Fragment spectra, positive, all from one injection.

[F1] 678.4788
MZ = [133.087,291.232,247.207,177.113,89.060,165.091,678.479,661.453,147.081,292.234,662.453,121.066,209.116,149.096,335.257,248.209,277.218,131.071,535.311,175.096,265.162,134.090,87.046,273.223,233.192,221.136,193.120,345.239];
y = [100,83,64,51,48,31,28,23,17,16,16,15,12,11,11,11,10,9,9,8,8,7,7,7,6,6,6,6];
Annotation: Tentatively CCCCCCCCCc1ccc(OCCOCCOCCOCCOCCOCCOCCOCCOCCOCCO)cc1 or a related isomer (C35H64O11, [M+NH4]+). RT = 7.0 min.
Peak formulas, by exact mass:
678.479 = precursor
662.453 = C34H64NO11+ (loss of CH4)
661.453 = C35H65O11+ (loss of NH3)
535.311 = C26H47O11+
291.232 = C19H31O2+
277.218 = C18H29O2+
273.223 = C19H29O+
247.207 = C17H27O+
177.113 = C8H17O4+
175.096 = C8H15O4+
165.091 = C10H13O2+
149.096 = C10H13O+
147.081 = C10H11O+
133.087 = C6H13O3+
131.071 = C6H11O3+
121.066 = C8H9O+
89.060 = C4H9O2+
Chance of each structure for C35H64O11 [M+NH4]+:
CCCCCCCCCc1ccc(OCCOCCOCCOCCOCCOCCOCCOCCOCCOCCO)cc1 (0.27)
CCCCCCC(C)(C)c1ccc(OCCOCCOCCOCCOCCOCCOCCOCCOCCOCCO)cc1 (0.16)
CC(C)CC(C)CC(C)c1ccc(OCCOCCOCCOCCOCCOCCOCCOCCOCCOCCO)cc1 (0.04)
none of these (0.53)

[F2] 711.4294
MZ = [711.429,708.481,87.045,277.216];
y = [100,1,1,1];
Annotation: Tentative composition C36H64NaO12+. Another ion of the same compound would help confirm this. RT = 7.1 min.
Peak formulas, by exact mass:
711.429 = precursor
87.045 = C4H7O2+

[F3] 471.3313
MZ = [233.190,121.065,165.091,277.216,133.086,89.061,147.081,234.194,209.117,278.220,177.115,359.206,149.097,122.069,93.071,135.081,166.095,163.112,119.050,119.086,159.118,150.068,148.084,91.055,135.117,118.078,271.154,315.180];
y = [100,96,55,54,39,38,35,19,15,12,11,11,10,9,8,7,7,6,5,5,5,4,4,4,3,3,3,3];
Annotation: [M+H]+ of C26H46O7; best candidate, uncertain: CC(C)(C)CC(C)(C)c1ccc(OCCOCCOCCOCCOCCOCCO)cc1. Likely class: Benzene and substituted derivatives. RT = 6.6 min.
Peak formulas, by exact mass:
359.206 = C18H31O7+
277.216 = C18H29O2+
233.190 = C16H25O+
209.117 = C12H17O3+
165.091 = C10H13O2+
163.112 = C11H15O+
159.118 = C12H15+
149.097 = C10H13O+
147.081 = C10H11O+
135.081 = C9H11O+
121.065 = C8H9O+
119.086 = C9H11+
119.050 = C8H7O+
93.071 = C7H9+
Chance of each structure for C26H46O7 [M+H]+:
CC(C)(C)CC(C)(C)c1ccc(OCCOCCOCCOCCOCCOCCO)cc1 (0.64)
none of these (0.36)

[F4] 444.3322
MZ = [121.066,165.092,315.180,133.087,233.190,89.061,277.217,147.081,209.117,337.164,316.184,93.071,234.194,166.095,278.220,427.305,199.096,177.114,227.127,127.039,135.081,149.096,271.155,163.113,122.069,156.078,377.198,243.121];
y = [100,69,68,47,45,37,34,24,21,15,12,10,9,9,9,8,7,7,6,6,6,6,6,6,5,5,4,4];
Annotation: [M+NH4]+ of C24H42O6; best candidate, uncertain: CC(C)(C)CC(C)(C)c1ccc(OCCOCCOCCOCCOCCO)cc1. RT = 6.8 min.
Peak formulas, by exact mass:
427.305 = C24H43O6+ (loss of NH3)
315.180 = C16H27O6+
271.155 = C14H23O5+
233.190 = C16H25O+
209.117 = C12H17O3+
199.096 = C10H15O4+
165.092 = C10H13O2+
163.113 = C11H15O+
149.096 = C10H13O+
147.081 = C10H11O+
135.081 = C9H11O+
127.039 = C6H7O3+
121.066 = C8H9O+
93.071 = C7H9+
Chance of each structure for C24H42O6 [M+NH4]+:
CC(C)(C)CC(C)(C)c1ccc(OCCOCCOCCOCCOCCO)cc1 (0.68)
CCCCCC(C)(C)c1ccc(OCCOCCOCCOCCOCCO)cc1 (0.04)
none of these (0.28)

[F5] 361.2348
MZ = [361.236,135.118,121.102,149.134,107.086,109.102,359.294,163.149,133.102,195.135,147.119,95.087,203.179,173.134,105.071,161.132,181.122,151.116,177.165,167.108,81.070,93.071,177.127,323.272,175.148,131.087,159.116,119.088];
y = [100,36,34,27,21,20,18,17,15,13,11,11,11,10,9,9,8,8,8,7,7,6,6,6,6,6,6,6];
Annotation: C20H34NaO4+; most likely C20H34O4 as [M+Na]+. No structure assigned. RT = 6.8 min.
Peak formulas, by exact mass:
361.236 = precursor
203.179 = C15H23+
195.135 = C10H20NaO2+
181.122 = C11H17O2+
177.165 = C13H21+
175.148 = C13H19+
173.134 = C13H17+
167.108 = C10H15O2+
163.149 = C12H19+
159.116 = C12H15+
135.118 = C10H15+
133.102 = C10H13+
121.102 = C9H13+
109.102 = C8H13+
107.086 = C8H11+
105.071 = C8H9+
95.087 = C7H11+
81.070 = C6H9+
Chance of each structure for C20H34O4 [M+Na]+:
aphidicolin, CC1(CO)C(O)CCC2(C)C1CCC1CC3CC12CCC3(O)CO (0.13)
Kirenol, CC1(C(O)CO)C=C2CCC3C(C)(CO)CC(O)CC3(C)C2CC1 (0.06)
none of these (0.81)

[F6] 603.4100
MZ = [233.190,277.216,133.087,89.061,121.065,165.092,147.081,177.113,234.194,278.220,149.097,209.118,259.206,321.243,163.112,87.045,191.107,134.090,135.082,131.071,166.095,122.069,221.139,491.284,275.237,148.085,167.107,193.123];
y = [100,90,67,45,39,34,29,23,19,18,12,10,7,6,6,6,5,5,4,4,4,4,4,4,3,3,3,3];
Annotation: [M+H]+ of C32H58O10; best candidate, uncertain: Igepal CA, CC(C)(C)CC(C)(C)c1ccc(OCCOCCOCCOCCOCCOCCOCCOCCOCCO)cc1. Likely class: Benzene and substituted derivatives. RT = 6.6 min.
Peak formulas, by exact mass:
321.243 = C20H33O3+
277.216 = C18H29O2+
259.206 = C18H27O+
233.190 = C16H25O+
209.118 = C12H17O3+
191.107 = C12H15O2+
177.113 = C8H17O4+
165.092 = C10H13O2+
163.112 = C11H15O+
149.097 = C10H13O+
147.081 = C10H11O+
135.082 = C9H11O+
133.087 = C6H13O3+
131.071 = C6H11O3+
121.065 = C8H9O+
89.061 = C4H9O2+
87.045 = C4H7O2+
Chance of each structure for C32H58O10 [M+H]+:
Igepal CA, CC(C)(C)CC(C)(C)c1ccc(OCCOCCOCCOCCOCCOCCOCCOCCOCCO)cc1 (0.55)
none of these (0.45)

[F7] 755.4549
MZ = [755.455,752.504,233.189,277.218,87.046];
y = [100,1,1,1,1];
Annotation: Composition C38H68NaO13+; not identified further. Another ion of the same compound would help confirm this. RT = 7.1 min

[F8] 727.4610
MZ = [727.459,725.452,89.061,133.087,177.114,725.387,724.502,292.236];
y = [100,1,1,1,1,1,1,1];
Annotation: Tentative composition C37H68NaO12+. Another ion of the same compound would help confirm this. RT = 6.9 min

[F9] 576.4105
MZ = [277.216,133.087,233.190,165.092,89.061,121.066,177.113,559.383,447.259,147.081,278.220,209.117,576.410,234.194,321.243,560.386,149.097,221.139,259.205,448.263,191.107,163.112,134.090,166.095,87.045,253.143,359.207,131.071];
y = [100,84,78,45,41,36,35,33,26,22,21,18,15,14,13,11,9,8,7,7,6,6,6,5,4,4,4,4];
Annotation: [M+NH4]+ of C30H54O9; best candidate, uncertain: Anapoe-X-114, CC(C)(C)CC(C)(C)c1ccc(OCCOCCOCCOCCOCCOCCOCCOCCO)cc1. Likely class: Benzene and substituted derivatives. RT = 6.7 min.
Peak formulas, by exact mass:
576.410 = precursor
559.383 = C30H55O9+ (loss of NH3)
447.259 = C22H39O9+
359.207 = C18H31O7+
277.216 = C18H29O2+
259.205 = C18H27O+
253.143 = C14H21O4+
233.190 = C16H25O+
221.139 = C10H21O5+
209.117 = C12H17O3+
191.107 = C12H15O2+
177.113 = C8H17O4+
165.092 = C10H13O2+
163.112 = C11H15O+
149.097 = C10H13O+
147.081 = C10H11O+
133.087 = C6H13O3+
121.066 = C8H9O+
89.061 = C4H9O2+
87.045 = C4H7O2+
Chance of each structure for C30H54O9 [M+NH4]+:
Anapoe-X-114, CC(C)(C)CC(C)(C)c1ccc(OCCOCCOCCOCCOCCOCCOCCOCCO)cc1 (0.59)
none of these (0.41)

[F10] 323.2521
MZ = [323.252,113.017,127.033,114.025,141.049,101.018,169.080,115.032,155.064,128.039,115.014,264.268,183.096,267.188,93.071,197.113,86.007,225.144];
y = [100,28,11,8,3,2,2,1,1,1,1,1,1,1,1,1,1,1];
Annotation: Tentative formulas, best first: C19H35N2S+, score 0.84. Under C19H35N2S+: assigned ions: 169.080 C8H13N2S+, 155.064 C7H11N2S+, 141.049 C6H9N2S+, 127.033 C5H7N2S+, 115.032 C4H7N2S+, 113.017 C4H5N2S+, 101.018 C3H5N2S+. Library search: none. RT = 6.9 min

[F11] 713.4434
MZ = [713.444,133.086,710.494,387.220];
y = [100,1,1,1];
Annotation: Tentative composition C36H66NaO12+. A better scan would help confirm this. RT = 6.6 min

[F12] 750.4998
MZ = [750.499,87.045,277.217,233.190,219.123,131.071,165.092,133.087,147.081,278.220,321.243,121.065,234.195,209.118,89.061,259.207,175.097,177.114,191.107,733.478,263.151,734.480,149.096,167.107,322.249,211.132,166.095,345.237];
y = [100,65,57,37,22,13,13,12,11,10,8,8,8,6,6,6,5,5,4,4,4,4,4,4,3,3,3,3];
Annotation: Tentatively CCCCCCCCc1ccc(OCCOCCOCCOCCOCCOCCOCCOCCOCCOCCOCCOC(C)=O)cc1 or a related isomer (C38H68O13, [M+NH4]+). RT = 7.1 min.
Peak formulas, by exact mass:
750.499 = precursor
733.478 = C38H69O13+ (loss of NH3)
321.243 = C20H33O3+
277.217 = C18H29O2+
263.151 = C12H23O6+
259.207 = C18H27O+
233.190 = C16H25O+
219.123 = C10H19O5+
209.118 = C12H17O3+
191.107 = C12H15O2+
175.097 = C8H15O4+
167.107 = C10H15O2+
165.092 = C10H13O2+
149.096 = C10H13O+
147.081 = C10H11O+
133.087 = C6H13O3+
131.071 = C6H11O3+
121.065 = C8H9O+
89.061 = C4H9O2+
87.045 = C4H7O2+
Chance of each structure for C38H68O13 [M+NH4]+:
CCCCCCCCc1ccc(OCCOCCOCCOCCOCCOCCOCCOCCOCCOCCOCCOC(C)=O)cc1 (0.30)
CC(=O)OCCOCCOCCOCCOCCOCCOCCOCCOCCOCCOCCOc1ccc(C(C)(C)CC(C)(C)C)cc1 (in silico) (0.11)
none of these (0.59)

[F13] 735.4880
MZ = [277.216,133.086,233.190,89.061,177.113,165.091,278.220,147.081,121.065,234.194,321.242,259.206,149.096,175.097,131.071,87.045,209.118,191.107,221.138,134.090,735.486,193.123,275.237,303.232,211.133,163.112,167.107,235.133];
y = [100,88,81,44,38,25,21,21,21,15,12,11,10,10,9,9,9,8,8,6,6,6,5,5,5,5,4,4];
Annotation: Tentatively CCCCCCCCc1ccc(OCCOCCOCCOCCOCCOCCOCCOCCOCCOCCOCCOCCO)cc1 or a related isomer (C38H70O13, [M+H]+). RT = 6.6 min.
Peak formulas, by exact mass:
735.486 = precursor
321.242 = C20H33O3+
303.232 = C20H31O2+
277.216 = C18H29O2+
275.237 = C19H31O+
259.206 = C18H27O+
233.190 = C16H25O+
221.138 = C10H21O5+
211.133 = C12H19O3+
209.118 = C12H17O3+
193.123 = C12H17O2+
191.107 = C12H15O2+
177.113 = C8H17O4+
175.097 = C8H15O4+
167.107 = C10H15O2+
165.091 = C10H13O2+
163.112 = C11H15O+
149.096 = C10H13O+
147.081 = C10H11O+
133.086 = C6H13O3+
131.071 = C6H11O3+
121.065 = C8H9O+
89.061 = C4H9O2+
87.045 = C4H7O2+
Chance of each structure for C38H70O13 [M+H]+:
CC(C)(C)CC(C)(C)c1ccc(OCCOCCOCCOCCOCCOCCOCCOCCOCCOCCOCCOCCO)cc1 (0.30)
CCCCCCCCc1ccc(OCCOCCOCCOCCOCCOCCOCCOCCOCCOCCOCCOCCO)cc1 (0.16)
none of these (0.54)

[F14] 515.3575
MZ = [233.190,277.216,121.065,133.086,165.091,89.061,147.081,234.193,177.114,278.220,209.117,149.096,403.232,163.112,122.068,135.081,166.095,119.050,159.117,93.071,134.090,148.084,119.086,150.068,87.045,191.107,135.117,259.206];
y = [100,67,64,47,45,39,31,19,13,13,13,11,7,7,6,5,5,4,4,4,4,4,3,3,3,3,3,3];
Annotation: [M+H]+ of C28H50O8; best candidate, uncertain: CC(C)(C)CC(C)(C)c1ccc(OCCOCCOCCOCCOCCOCCOCCO)cc1. Likely class: Benzene and substituted derivatives. RT = 6.6 min.
Peak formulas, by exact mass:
403.232 = C20H35O8+
277.216 = C18H29O2+
233.190 = C16H25O+
209.117 = C12H17O3+
165.091 = C10H13O2+
163.112 = C11H15O+
149.096 = C10H13O+
147.081 = C10H11O+
135.081 = C9H11O+
121.065 = C8H9O+
119.050 = C8H7O+
Chance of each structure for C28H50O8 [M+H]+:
CC(C)(C)CC(C)(C)c1ccc(OCCOCCOCCOCCOCCOCCOCCO)cc1 (0.65)
CCCCCCCCc1ccc(OCCOCCOCCOCCOCCOCCOCCO)cc1 (0.03)
none of these (0.32)

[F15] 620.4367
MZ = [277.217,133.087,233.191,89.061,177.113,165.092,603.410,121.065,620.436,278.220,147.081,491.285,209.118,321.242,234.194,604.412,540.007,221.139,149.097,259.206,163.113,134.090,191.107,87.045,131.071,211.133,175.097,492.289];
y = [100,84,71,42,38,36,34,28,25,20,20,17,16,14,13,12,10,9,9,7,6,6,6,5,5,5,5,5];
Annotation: [M+NH4]+ of C32H58O10; best candidate, uncertain: Igepal CA, CC(C)(C)CC(C)(C)c1ccc(OCCOCCOCCOCCOCCOCCOCCOCCOCCO)cc1. Likely class: Benzene and substituted derivatives. RT = 6.7 min.
Peak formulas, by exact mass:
620.436 = precursor
603.410 = C32H59O10+ (loss of NH3)
491.285 = C24H43O10+
321.242 = C20H33O3+
277.217 = C18H29O2+
259.206 = C18H27O+
233.191 = C16H25O+
221.139 = C10H21O5+
211.133 = C12H19O3+
209.118 = C12H17O3+
191.107 = C12H15O2+
177.113 = C8H17O4+
175.097 = C8H15O4+
165.092 = C10H13O2+
163.113 = C11H15O+
149.097 = C10H13O+
147.081 = C10H11O+
133.087 = C6H13O3+
131.071 = C6H11O3+
121.065 = C8H9O+
89.061 = C4H9O2+
Chance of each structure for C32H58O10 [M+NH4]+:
Igepal CA, CC(C)(C)CC(C)(C)c1ccc(OCCOCCOCCOCCOCCOCCOCCOCCOCCO)cc1 (0.57)
CCCCCCCCc1ccc(OCCOCCOCCOCCOCCOCCOCCOCCOCCO)cc1 (0.13)
none of these (0.30)

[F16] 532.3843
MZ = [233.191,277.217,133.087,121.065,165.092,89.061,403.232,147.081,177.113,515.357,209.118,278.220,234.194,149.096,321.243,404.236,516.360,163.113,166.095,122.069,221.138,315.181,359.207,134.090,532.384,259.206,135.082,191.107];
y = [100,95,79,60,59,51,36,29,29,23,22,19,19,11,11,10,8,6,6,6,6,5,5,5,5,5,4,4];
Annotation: Likely CC(C)(C)CC(C)(C)c1ccc(OCCOCCOCCOCCOCCOCCOCCO)cc1 (C28H50O8, [M+NH4]+). RT = 6.7 min.
Peak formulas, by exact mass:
532.384 = precursor
515.357 = C28H51O8+ (loss of NH3)
403.232 = C20H35O8+
359.207 = C18H31O7+
315.181 = C16H27O6+
277.217 = C18H29O2+
259.206 = C18H27O+
233.191 = C16H25O+
209.118 = C12H17O3+
165.092 = C10H13O2+
163.113 = C11H15O+
149.096 = C10H13O+
147.081 = C10H11O+
135.082 = C9H11O+
121.065 = C8H9O+
Chance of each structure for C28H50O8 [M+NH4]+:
CC(C)(C)CC(C)(C)c1ccc(OCCOCCOCCOCCOCCOCCOCCO)cc1 (0.76)
none of these (0.24)

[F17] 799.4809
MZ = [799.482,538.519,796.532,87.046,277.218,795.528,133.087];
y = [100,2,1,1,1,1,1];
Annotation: Composition C40H72NaO14+; not identified further. Another ion of the same compound would help confirm this. RT = 7.1 min

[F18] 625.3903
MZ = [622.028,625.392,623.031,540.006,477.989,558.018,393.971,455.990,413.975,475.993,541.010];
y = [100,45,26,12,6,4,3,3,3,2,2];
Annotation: Tentative composition C32H58NaO10+. Another ion of the same compound would help confirm this. Much of the strong signal is not assigned to this ion. RT = 6.9 min

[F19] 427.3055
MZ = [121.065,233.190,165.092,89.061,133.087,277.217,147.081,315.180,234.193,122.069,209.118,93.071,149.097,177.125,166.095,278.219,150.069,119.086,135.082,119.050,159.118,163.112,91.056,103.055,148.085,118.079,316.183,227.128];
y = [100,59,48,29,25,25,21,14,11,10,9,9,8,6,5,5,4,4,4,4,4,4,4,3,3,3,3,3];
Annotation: Likely CC(C)(C)CC(C)(C)c1ccc(OCCOCCOCCOCCOCCO)cc1 (C24H42O6, [M+H]+). Likely class: Benzene and substituted derivatives. RT = 6.7 min.
Peak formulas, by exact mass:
315.180 = C16H27O6+
277.217 = C18H29O2+
233.190 = C16H25O+
209.118 = C12H17O3+
165.092 = C10H13O2+
159.118 = C12H15+
149.097 = C10H13O+
147.081 = C10H11O+
135.082 = C9H11O+
121.065 = C8H9O+
119.086 = C9H11+
119.050 = C8H7O+
93.071 = C7H9+
Chance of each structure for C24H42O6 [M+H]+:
CC(C)(C)CC(C)(C)c1ccc(OCCOCCOCCOCCOCCO)cc1 (0.72)
CCCCCC(C)(C)c1ccc(OCCOCCOCCOCCOCCO)cc1 (0.03)
none of these (0.25)

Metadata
Organism: Homo sapiens
Acquired on: maXis
Study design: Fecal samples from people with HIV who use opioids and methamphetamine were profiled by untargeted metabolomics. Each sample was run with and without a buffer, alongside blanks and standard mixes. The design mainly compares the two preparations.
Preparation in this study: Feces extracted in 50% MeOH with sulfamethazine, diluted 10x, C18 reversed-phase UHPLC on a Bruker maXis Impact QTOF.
Sample metadata: material: feces; treatment: with buffer; extract: 50% methanol; clinical group: HIV infection with opioid and methamphetamine addiction; method: C18 RP-UHPLC, Bruker maXis Impact
Title: SEED - HNRC MIBI HIV fecal samples 04042019
